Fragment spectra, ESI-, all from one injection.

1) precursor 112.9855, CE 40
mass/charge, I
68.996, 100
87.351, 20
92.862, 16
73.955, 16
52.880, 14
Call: Losses from the precursor: CO2 to 68.996. Likely Trifluoroacetic acid, O=C(O)C(F)(F)F (C2HF3O2, [M-H]-). Class: Carboxylic acids and derivatives. (p = 0.72). Retention 15.8 min.
Ranked candidates for C2HF3O2 [M-H]-: Trifluoroacetic acid, O=C(O)C(F)(F)F, p=72% | 2,2-difluoro-2-hydroxyacetyl fluoride, O=C(F)C(O)(F)F, p=4% | other, p=24%

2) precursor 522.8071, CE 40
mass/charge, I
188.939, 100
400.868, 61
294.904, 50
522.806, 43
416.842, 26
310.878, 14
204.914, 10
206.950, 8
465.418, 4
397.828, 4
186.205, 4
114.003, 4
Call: Reads as inorganic or metal-containing ion. (p = 0.80). Retention 16.3 min.

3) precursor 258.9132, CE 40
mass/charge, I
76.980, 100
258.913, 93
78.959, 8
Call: Formula candidates: C4H5BrClN2O4- 0.14. Retention 16.1 min.

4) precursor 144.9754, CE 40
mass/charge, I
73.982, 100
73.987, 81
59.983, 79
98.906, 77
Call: Reads as inorganic or metal-containing ion. (p = 0.65). Retention 16.1 min.

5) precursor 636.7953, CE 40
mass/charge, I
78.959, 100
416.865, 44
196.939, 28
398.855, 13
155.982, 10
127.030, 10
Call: Reads as inorganic or metal-containing ion. (p = 0.80). Retention 15.8 min.

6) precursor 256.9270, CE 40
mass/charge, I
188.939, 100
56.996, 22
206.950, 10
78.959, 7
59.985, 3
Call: Reads as inorganic or metal-containing ion. (p = 0.80). Retention 16.3 min.

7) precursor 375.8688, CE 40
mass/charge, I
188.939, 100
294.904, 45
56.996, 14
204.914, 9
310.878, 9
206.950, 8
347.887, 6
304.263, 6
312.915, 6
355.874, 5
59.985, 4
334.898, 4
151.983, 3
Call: Reads as inorganic or metal-containing ion. (p = 0.80). Retention 16.2 min.

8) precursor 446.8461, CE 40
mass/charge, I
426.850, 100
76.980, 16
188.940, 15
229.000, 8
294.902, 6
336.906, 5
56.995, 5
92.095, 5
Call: Reads as inorganic or metal-containing ion. (p = 0.80). Retention 16.3 min.

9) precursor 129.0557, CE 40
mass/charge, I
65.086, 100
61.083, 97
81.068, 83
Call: Tentative composition C6H9O3-. The spectrum may be mixed. Retention 15.8 min.

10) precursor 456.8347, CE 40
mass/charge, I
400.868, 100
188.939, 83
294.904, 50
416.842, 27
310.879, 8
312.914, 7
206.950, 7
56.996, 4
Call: Reads as inorganic or metal-containing ion. (p = 0.80). Retention 16.3 min.

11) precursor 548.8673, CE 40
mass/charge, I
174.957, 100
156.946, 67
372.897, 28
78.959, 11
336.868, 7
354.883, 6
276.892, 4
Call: Reads as inorganic or metal-containing ion. (p = 0.80). Retention 15.8 min.

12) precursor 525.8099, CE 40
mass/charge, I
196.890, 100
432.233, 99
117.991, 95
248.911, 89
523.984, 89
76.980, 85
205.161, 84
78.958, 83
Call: Reads as inorganic or metal-containing ion. (p = 0.65). Retention 15.9 min.

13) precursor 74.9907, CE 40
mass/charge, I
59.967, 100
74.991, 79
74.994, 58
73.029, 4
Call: Likely formula C2H4OS ([M-H]-, ion C2H3OS-). (p = 0.88) The spectrum may be mixed. Retention 15.8 min.
Ranked candidates for C2H4OS [M-H]-: Thioacetic acid, CC(=O)S, p=43% | other, p=57%

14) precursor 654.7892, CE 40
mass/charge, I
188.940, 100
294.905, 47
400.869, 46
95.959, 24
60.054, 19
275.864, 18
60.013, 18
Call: Reads as inorganic or metal-containing ion. (p = 0.65). Retention 16.1 min.

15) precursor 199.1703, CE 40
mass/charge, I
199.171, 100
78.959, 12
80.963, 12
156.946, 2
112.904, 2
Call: The ion is C12H23O2-. Retention 15.9 min.

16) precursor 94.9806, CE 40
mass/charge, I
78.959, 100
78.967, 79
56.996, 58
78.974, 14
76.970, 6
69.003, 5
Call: Tentative composition CH3O3S-. The call may need more than this one scan. Some main peaks are unassigned, so the spectrum may be mixed. Retention 15.9 min.

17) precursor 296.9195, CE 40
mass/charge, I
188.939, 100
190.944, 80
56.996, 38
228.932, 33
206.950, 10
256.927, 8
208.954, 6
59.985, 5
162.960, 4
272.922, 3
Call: Reads as inorganic or metal-containing ion. (p = 0.65) The spectrum may be mixed. Retention 16.1 min.

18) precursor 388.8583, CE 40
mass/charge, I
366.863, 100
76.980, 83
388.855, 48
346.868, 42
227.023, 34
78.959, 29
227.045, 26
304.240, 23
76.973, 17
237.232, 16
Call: Reads as inorganic or metal-containing ion. (p = 0.80). Retention 15.9 min.

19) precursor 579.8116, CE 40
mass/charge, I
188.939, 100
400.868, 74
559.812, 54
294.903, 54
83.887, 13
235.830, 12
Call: Reads as inorganic or metal-containing ion. (p = 0.80). Retention 16.3 min.

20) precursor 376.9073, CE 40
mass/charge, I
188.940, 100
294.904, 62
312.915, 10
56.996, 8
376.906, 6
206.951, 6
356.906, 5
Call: Reads as inorganic or metal-containing ion. (p = 0.65). Retention 16.2 min.

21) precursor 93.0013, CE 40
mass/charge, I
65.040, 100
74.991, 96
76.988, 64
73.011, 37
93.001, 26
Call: Losses from the precursor: H2O to 74.991. Tentative composition C2H5O2S-. Another ion of the same compound would help confirm this. The spectrum may be mixed. Retention 15.8 min.

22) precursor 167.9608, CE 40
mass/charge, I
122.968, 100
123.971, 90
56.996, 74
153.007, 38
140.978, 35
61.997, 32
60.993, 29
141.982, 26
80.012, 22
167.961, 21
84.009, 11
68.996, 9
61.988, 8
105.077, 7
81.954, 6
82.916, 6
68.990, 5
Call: Losses from the precursor: CO2 to 123.971. Retention 16.2 min.

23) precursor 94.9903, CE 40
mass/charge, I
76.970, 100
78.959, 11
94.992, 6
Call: Tentative composition CH4O3P-. Some main peaks are unassigned, so the spectrum may be mixed. The spectrum may be mixed. Retention 15.8 min.

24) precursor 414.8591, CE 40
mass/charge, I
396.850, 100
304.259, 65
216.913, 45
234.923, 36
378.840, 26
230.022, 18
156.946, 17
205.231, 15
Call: Reads as inorganic or metal-containing ion. (p = 0.80). Retention 15.8 min.

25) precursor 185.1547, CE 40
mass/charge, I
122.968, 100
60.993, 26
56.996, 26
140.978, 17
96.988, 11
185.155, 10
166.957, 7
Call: Tentative composition C11H21O2-. Some main peaks are unassigned, so the spectrum may be mixed. The spectrum may be mixed. Retention 16.0 min.

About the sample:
MS platform: Thermo Q Exactive HF-X Orbitrap
Method: negative ion data-dependent MS/MS
Run type: pooled QC
Sample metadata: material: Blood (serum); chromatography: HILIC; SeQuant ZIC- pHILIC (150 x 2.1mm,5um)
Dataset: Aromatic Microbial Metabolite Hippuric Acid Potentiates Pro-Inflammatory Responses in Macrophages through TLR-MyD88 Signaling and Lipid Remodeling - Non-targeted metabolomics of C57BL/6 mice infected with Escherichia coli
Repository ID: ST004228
